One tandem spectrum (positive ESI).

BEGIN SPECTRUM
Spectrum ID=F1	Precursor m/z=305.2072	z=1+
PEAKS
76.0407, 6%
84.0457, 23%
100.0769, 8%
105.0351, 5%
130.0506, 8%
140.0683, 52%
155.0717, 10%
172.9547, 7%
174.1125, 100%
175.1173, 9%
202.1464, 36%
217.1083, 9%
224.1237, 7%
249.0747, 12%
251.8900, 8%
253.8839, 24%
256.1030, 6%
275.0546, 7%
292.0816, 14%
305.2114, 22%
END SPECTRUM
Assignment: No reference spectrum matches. No confident formula. By mass alone: 130.0506 C5H8NO3+, 84.0457 C4H6NO+, 76.0407 C2H6NO2+. Often a marker: 84.0457 (glutamate or glutamine fragment); isomers are possible. Retention time: 0.4 min.

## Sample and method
Species: Homo sapiens
Mass spectrometer: Q Exactive
Study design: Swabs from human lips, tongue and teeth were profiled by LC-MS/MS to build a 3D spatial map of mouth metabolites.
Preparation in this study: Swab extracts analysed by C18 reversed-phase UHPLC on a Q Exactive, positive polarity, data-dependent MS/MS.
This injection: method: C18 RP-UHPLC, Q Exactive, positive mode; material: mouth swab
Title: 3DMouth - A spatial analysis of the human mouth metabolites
